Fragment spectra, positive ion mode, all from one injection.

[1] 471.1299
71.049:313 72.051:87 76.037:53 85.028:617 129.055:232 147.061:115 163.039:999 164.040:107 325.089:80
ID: Likely metal adduct ion. (p = 0.58). RT = 4.8 min

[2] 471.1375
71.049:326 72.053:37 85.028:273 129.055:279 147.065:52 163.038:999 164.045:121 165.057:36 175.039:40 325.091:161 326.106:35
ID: Likely metal adduct ion. (p = 0.58). RT = 4.8 min

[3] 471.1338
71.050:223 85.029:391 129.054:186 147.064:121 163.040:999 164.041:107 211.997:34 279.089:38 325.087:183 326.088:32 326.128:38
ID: Likely metal adduct ion. (p = 0.58). RT = 4.8 min

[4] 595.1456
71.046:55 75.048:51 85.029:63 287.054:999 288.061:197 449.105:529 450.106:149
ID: Ion C30H27O13+, likely [M+H]+ of C30H26O13; structure open. (p = 0.73). RT = 5.0 min.
Possible structures for C30H26O13 [M+H]+ (probability): Tiliroside, O=C(C=Cc1ccc(O)cc1)OCC1OC(Oc2c(-c3ccc(O)cc3)oc3cc(O)cc(O)c3c2=O)C(O)C(O)C1O 0.10 | buddlenoid A, O=C(C=Cc1ccc(O)cc1)OCC1OC(Oc2cc(O)c3c(=O)c(O)c(-c4ccc(O)cc4)oc3c2)C(O)C(O)C1O 0.05 | O=C(C=Cc1ccc(O)cc1)OCC1OC(Oc2cc3c(O)cc(=O)cc-3oc2-c2ccc(O)c(O)c2)C(O)C(O)C1O 0.04 | 7-O-(4-Hydroxycinnamoyl) astragalin, O=C(C=Cc1ccc(O)cc1)Oc1cc(O)c2c(=O)c(OC3OC(CO)C(O)C(O)C3O)c(-c3ccc(O)cc3)oc2c1 0.03 | not listed 0.78
Peak formulas, by exact mass: 85.029: C4H5O2+ | 287.054: C15H11O6+

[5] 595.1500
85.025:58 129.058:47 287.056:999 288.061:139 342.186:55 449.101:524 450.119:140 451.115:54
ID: Ion C30H27O13+, likely [M+H]+ of C30H26O13; structure open. (p = 0.73). RT = 5.1 min.
Possible structures for C30H26O13 [M+H]+ (probability): Tiliroside, O=C(C=Cc1ccc(O)cc1)OCC1OC(Oc2c(-c3ccc(O)cc3)oc3cc(O)cc(O)c3c2=O)C(O)C(O)C1O 0.10 | buddlenoid A, O=C(C=Cc1ccc(O)cc1)OCC1OC(Oc2cc(O)c3c(=O)c(O)c(-c4ccc(O)cc4)oc3c2)C(O)C(O)C1O 0.05 | O=C(C=Cc1ccc(O)cc1)OCC1OC(Oc2cc3c(O)cc(=O)cc-3oc2-c2ccc(O)c(O)c2)C(O)C(O)C1O 0.04 | 7-O-(4-Hydroxycinnamoyl) astragalin, O=C(C=Cc1ccc(O)cc1)Oc1cc(O)c2c(=O)c(OC3OC(CO)C(O)C(O)C3O)c(-c3ccc(O)cc3)oc2c1 0.03 | not listed 0.78
Peak formulas, by exact mass: 287.056: C15H11O6+ | 449.101: C28H17O6+ | 451.115: C28H19O6+

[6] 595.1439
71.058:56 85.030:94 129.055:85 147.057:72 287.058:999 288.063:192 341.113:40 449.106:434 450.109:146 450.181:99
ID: Ion C30H27O13+, likely [M+H]+ of C30H26O13; structure open. (p = 0.72). RT = 5.1 min.
Possible structures for C30H26O13 [M+H]+ (probability): Tiliroside, O=C(C=Cc1ccc(O)cc1)OCC1OC(Oc2c(-c3ccc(O)cc3)oc3cc(O)cc(O)c3c2=O)C(O)C(O)C1O 0.10 | buddlenoid A, O=C(C=Cc1ccc(O)cc1)OCC1OC(Oc2cc(O)c3c(=O)c(O)c(-c4ccc(O)cc4)oc3c2)C(O)C(O)C1O 0.05 | O=C(C=Cc1ccc(O)cc1)OCC1OC(Oc2cc3c(O)cc(=O)cc-3oc2-c2ccc(O)c(O)c2)C(O)C(O)C1O 0.04 | 7-O-(4-Hydroxycinnamoyl) astragalin, O=C(C=Cc1ccc(O)cc1)Oc1cc(O)c2c(=O)c(OC3OC(CO)C(O)C(O)C3O)c(-c3ccc(O)cc3)oc2c1 0.03 | not listed 0.78
Peak formulas, by exact mass: 85.030: C4H5O2+ | 129.055: C6H9O3+ | 341.113: C23H17O3+

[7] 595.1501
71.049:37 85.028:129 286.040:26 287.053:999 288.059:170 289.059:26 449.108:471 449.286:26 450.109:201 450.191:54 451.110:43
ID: Ion C30H27O13+, likely [M+H]+ of C30H26O13; structure open. (p = 0.73). RT = 5.3 min.
Possible structures for C30H26O13 [M+H]+ (probability): Tiliroside, O=C(C=Cc1ccc(O)cc1)OCC1OC(Oc2c(-c3ccc(O)cc3)oc3cc(O)cc(O)c3c2=O)C(O)C(O)C1O 0.10 | buddlenoid A, O=C(C=Cc1ccc(O)cc1)OCC1OC(Oc2cc(O)c3c(=O)c(O)c(-c4ccc(O)cc4)oc3c2)C(O)C(O)C1O 0.05 | O=C(C=Cc1ccc(O)cc1)OCC1OC(Oc2cc3c(O)cc(=O)cc-3oc2-c2ccc(O)c(O)c2)C(O)C(O)C1O 0.04 | 7-O-(4-Hydroxycinnamoyl) astragalin, O=C(C=Cc1ccc(O)cc1)Oc1cc(O)c2c(=O)c(OC3OC(CO)C(O)C(O)C3O)c(-c3ccc(O)cc3)oc2c1 0.03 | not listed 0.78
Peak formulas, by exact mass: 85.028: C4H5O2+ | 287.053: C15H11O6+ | 449.108: C21H21O11+

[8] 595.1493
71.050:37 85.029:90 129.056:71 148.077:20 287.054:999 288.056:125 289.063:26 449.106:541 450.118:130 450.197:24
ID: Ion C30H27O13+, likely [M+H]+ of C30H26O13; structure open. (p = 0.73). RT = 5.3 min.
Possible structures for C30H26O13 [M+H]+ (probability): Tiliroside, O=C(C=Cc1ccc(O)cc1)OCC1OC(Oc2c(-c3ccc(O)cc3)oc3cc(O)cc(O)c3c2=O)C(O)C(O)C1O 0.10 | buddlenoid A, O=C(C=Cc1ccc(O)cc1)OCC1OC(Oc2cc(O)c3c(=O)c(O)c(-c4ccc(O)cc4)oc3c2)C(O)C(O)C1O 0.05 | O=C(C=Cc1ccc(O)cc1)OCC1OC(Oc2cc3c(O)cc(=O)cc-3oc2-c2ccc(O)c(O)c2)C(O)C(O)C1O 0.04 | 7-O-(4-Hydroxycinnamoyl) astragalin, O=C(C=Cc1ccc(O)cc1)Oc1cc(O)c2c(=O)c(OC3OC(CO)C(O)C(O)C3O)c(-c3ccc(O)cc3)oc2c1 0.03 | not listed 0.78
Peak formulas, by exact mass: 85.029: C4H5O2+ | 129.056: C6H9O3+ | 287.054: C15H11O6+

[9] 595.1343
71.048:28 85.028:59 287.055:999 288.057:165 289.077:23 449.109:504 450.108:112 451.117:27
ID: Ion C30H27O13+, likely [M+H]+ of C30H26O13; structure open. Class: Flavonoids. (p = 0.73). RT = 5.3 min.
Possible structures for C30H26O13 [M+H]+ (probability): Tiliroside, O=C(C=Cc1ccc(O)cc1)OCC1OC(Oc2c(-c3ccc(O)cc3)oc3cc(O)cc(O)c3c2=O)C(O)C(O)C1O 0.10 | buddlenoid A, O=C(C=Cc1ccc(O)cc1)OCC1OC(Oc2cc(O)c3c(=O)c(O)c(-c4ccc(O)cc4)oc3c2)C(O)C(O)C1O 0.05 | O=C(C=Cc1ccc(O)cc1)OCC1OC(Oc2cc3c(O)cc(=O)cc-3oc2-c2ccc(O)c(O)c2)C(O)C(O)C1O 0.04 | 7-O-(4-Hydroxycinnamoyl) astragalin, O=C(C=Cc1ccc(O)cc1)Oc1cc(O)c2c(=O)c(OC3OC(CO)C(O)C(O)C3O)c(-c3ccc(O)cc3)oc2c1 0.03 | not listed 0.78
Peak formulas, by exact mass: 85.028: C4H5O2+ | 287.055: C15H11O6+ | 449.109: C21H21O11+

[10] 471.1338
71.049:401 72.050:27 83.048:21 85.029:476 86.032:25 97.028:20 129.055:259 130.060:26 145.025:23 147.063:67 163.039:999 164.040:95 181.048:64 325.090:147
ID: Likely metal adduct ion. (p = 0.58). RT = 5.5 min

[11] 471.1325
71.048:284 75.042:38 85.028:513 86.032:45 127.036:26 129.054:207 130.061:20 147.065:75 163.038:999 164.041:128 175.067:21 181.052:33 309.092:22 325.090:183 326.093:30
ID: Likely metal adduct ion. (p = 0.58). RT = 5.6 min

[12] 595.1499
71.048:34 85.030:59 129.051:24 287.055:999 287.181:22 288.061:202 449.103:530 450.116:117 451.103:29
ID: Ion C30H27O13+, likely [M+H]+ of C30H26O13; structure open. (p = 0.73). RT = 5.7 min.
Possible structures for C30H26O13 [M+H]+ (probability): Tiliroside, O=C(C=Cc1ccc(O)cc1)OCC1OC(Oc2c(-c3ccc(O)cc3)oc3cc(O)cc(O)c3c2=O)C(O)C(O)C1O 0.10 | buddlenoid A, O=C(C=Cc1ccc(O)cc1)OCC1OC(Oc2cc(O)c3c(=O)c(O)c(-c4ccc(O)cc4)oc3c2)C(O)C(O)C1O 0.05 | O=C(C=Cc1ccc(O)cc1)OCC1OC(Oc2cc3c(O)cc(=O)cc-3oc2-c2ccc(O)c(O)c2)C(O)C(O)C1O 0.04 | 7-O-(4-Hydroxycinnamoyl) astragalin, O=C(C=Cc1ccc(O)cc1)Oc1cc(O)c2c(=O)c(OC3OC(CO)C(O)C(O)C3O)c(-c3ccc(O)cc3)oc2c1 0.03 | not listed 0.78
Peak formulas, by exact mass: 287.055: C15H11O6+

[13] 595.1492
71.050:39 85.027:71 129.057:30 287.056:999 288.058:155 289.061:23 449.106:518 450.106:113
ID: Ion C30H27O13+, likely [M+H]+ of C30H26O13; structure open. (p = 0.73). RT = 5.7 min.
Possible structures for C30H26O13 [M+H]+ (probability): Tiliroside, O=C(C=Cc1ccc(O)cc1)OCC1OC(Oc2c(-c3ccc(O)cc3)oc3cc(O)cc(O)c3c2=O)C(O)C(O)C1O 0.10 | buddlenoid A, O=C(C=Cc1ccc(O)cc1)OCC1OC(Oc2cc(O)c3c(=O)c(O)c(-c4ccc(O)cc4)oc3c2)C(O)C(O)C1O 0.05 | O=C(C=Cc1ccc(O)cc1)OCC1OC(Oc2cc3c(O)cc(=O)cc-3oc2-c2ccc(O)c(O)c2)C(O)C(O)C1O 0.04 | 7-O-(4-Hydroxycinnamoyl) astragalin, O=C(C=Cc1ccc(O)cc1)Oc1cc(O)c2c(=O)c(OC3OC(CO)C(O)C(O)C3O)c(-c3ccc(O)cc3)oc2c1 0.03 | not listed 0.78
Peak formulas, by exact mass: 85.027: C4H5O2+ | 287.056: C15H11O6+

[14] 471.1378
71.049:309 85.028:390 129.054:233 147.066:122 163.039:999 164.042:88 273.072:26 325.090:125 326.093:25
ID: Likely metal adduct ion. (p = 0.58). RT = 5.8 min

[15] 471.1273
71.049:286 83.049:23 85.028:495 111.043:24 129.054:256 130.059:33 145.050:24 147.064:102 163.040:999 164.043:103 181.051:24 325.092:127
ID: Likely metal adduct ion. (p = 0.58). RT = 5.9 min

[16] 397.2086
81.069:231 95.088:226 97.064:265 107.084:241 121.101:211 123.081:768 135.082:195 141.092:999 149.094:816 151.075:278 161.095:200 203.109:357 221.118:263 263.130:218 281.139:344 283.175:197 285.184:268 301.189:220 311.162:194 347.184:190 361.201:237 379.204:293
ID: Tentative composition C18H29N4O6+. The call may need more than this one scan. (p = 0.54). RT = 7.1 min.
Peak formulas, by exact mass: 81.069: C6H9+ | 97.064: C6H9O+ | 107.084: C8H11+ | 123.081: C8H11O+ | 135.082: C9H11O+ | 141.092: C8H13O2+ | 151.075: C9H11O2+ | 161.095: C11H13O+ | 203.109: C13H15O2+ | 221.118: C13H17O3+ | 283.175: C13H23N4O3+ | 301.189: C13H25N4O4+ (C5H4O2 lost) | 311.162: C15H23N2O5+ (C3H6N2O lost)

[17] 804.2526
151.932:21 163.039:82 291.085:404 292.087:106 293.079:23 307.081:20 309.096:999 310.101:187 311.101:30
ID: Tentative composition C34H46NO21+. (p = 0.78). RT = 7.9 min.
Peak formulas, by exact mass: 163.039: C9H7O3+ | 291.085: C15H15O6+ | 309.096: C15H17O7+

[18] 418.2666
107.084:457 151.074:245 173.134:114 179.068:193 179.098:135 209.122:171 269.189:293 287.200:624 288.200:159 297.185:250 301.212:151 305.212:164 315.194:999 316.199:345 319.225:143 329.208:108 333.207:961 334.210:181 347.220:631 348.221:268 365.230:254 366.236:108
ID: Tentative composition C23H36N3O4+. The call may need more than this one scan. (p = 0.64). RT = 8.7 min.
Peak formulas, by exact mass: 107.084: C8H11+ | 173.134: C13H17+ | 297.185: C20H25O2+ | 301.212: C15H29N2O4+ | 305.212: C19H29O3+ | 315.194: C20H27O3+ | 319.225: C20H31O3+ (C3H5N3O lost) | 329.208: C21H29O3+ (C2H7N3O lost) | 333.207: C20H29O4+ (C3H7N3 lost) | 347.220: C21H31O4+ (C2H5N3 lost)

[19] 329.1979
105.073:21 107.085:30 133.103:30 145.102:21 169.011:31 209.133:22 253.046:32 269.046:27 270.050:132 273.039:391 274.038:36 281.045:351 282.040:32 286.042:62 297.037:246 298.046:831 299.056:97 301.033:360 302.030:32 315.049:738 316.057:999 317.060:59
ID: Likely metal adduct ion. (p = 0.51). RT = 10.1 min

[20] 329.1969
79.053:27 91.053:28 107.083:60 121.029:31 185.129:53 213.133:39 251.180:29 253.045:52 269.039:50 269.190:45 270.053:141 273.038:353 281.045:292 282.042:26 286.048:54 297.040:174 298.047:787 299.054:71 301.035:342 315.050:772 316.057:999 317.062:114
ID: Likely metal adduct ion. (p = 0.51). RT = 10.1 min

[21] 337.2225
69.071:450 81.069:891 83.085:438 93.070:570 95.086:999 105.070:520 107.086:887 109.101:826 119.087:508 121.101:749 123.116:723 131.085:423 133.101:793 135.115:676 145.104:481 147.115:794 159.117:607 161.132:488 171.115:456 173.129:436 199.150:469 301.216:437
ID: Tentative composition C17H29N4O3+. The call may need more than this one scan. (p = 0.62). RT = 11.7 min.
Peak formulas, by exact mass: 69.071: C5H9+ | 81.069: C6H9+ | 83.085: C6H11+ | 93.070: C7H9+ | 95.086: C7H11+ | 105.070: C8H9+ | 107.086: C8H11+ | 109.101: C8H13+ | 119.087: C9H11+ | 123.116: C9H15+ | 131.085: C10H11+ | 133.101: C10H13+ | 135.115: C10H15+ | 147.115: C11H15+ | 159.117: C12H15+ | 161.132: C12H17+ | 171.115: C13H15+ | 173.129: C8H17N2O2+ | 199.150: C15H19+

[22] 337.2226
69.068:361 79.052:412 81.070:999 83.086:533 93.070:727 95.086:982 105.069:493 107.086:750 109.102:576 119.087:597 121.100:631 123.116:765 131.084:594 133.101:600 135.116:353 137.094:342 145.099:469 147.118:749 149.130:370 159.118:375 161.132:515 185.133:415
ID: Tentative composition C17H29N4O3+. The call may need more than this one scan. (p = 0.61). RT = 11.7 min.
Peak formulas, by exact mass: 69.068: C5H9+ | 81.070: C6H9+ | 83.086: C6H11+ | 93.070: C7H9+ | 95.086: C7H11+ | 105.069: C8H9+ | 107.086: C8H11+ | 109.102: C8H13+ | 119.087: C9H11+ | 123.116: C9H15+ | 131.084: C10H11+ | 133.101: C10H13+ | 135.116: C10H15+ | 137.094: C4H13N2O3+ | 147.118: C11H15+ | 149.130: C6H17N2O2+ | 159.118: C12H15+ | 161.132: C12H17+ | 185.133: C14H17+

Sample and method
Sample origin: Eremophila grandiflora
Instrument: micrOTOF-Q II
Study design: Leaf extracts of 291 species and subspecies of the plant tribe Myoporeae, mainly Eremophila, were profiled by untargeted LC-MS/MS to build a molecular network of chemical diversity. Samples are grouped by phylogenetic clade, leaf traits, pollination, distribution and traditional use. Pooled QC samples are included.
Sample metadata: setting: eremean; material: leaf extract; phylogenetic clade: h11
Title: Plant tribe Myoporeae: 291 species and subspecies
